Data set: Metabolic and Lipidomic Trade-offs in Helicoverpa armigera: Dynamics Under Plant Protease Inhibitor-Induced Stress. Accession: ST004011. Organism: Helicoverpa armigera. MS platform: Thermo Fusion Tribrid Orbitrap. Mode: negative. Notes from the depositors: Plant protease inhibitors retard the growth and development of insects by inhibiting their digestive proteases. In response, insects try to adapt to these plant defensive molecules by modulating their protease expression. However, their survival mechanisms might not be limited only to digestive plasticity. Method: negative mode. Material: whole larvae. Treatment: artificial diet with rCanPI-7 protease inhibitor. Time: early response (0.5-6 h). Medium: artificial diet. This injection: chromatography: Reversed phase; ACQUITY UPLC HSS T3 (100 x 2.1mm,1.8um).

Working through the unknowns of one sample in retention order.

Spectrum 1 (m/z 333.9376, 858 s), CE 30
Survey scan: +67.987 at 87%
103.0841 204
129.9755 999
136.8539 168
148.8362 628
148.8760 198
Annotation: Likely inorganic or metal-containing ion. Estimated probability 0.80.

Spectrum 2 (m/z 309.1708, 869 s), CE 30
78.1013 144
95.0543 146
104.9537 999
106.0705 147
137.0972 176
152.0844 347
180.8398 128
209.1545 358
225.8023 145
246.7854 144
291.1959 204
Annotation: Tentative composition C17H25O5-. This spectrum alone may not be enough to confirm it. Much of the strong signal is not assigned to this ion. The spectrum may be mixed.

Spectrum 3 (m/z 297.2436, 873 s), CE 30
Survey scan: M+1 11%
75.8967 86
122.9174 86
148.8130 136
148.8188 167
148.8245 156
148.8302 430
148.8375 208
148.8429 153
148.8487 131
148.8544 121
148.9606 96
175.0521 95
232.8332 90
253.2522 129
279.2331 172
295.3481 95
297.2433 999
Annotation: Tentative composition C18H33O3-. A better scan would help confirm this. Much of the strong signal is not assigned to this ion.

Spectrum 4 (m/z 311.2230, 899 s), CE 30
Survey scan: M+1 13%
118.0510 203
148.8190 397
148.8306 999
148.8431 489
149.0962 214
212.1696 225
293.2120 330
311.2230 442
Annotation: Ion formula C18H31O4-; adduct and structure open. Much of the strong signal is not assigned to this ion.

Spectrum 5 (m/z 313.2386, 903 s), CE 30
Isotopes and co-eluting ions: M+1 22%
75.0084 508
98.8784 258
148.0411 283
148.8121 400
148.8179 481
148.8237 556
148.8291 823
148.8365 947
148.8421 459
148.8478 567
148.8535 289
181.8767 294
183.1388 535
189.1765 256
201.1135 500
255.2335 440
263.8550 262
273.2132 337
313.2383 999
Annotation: C18H33O4-; most likely C18H34O4 as [M-H]-. No structure assigned. Much of the strong signal is not assigned to this ion.

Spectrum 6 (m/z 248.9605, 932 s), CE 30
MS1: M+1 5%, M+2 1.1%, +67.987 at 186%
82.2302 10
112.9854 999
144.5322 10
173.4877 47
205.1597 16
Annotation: Likely inorganic or metal-containing ion. A better scan would help confirm this. Estimated probability 0.78.

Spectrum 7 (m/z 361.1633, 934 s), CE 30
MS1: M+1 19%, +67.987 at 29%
89.0242 126 C3H5O3-
109.8777 68
177.9191 99
220.1471 195 C14H20O2-•
221.1546 812 C14H21O2-
235.9631 76
236.1054 999 C13H16O4-•
293.1787 87
299.0247 72
Annotation: Tentatively CC(C)(C)C1=CC(O)(CCC(=O)O)C=C(C(C)(C)C)C1=O (C17H26O4, [M-H+HCOONa]-). Another ion of the same compound would help confirm this. Estimated probability 0.59.

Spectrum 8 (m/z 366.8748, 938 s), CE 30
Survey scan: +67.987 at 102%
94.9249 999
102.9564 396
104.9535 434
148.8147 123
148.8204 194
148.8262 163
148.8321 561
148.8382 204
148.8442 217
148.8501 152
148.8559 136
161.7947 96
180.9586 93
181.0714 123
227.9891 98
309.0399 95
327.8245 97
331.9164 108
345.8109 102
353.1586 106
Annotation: Likely inorganic or metal-containing ion. Estimated probability 0.80.
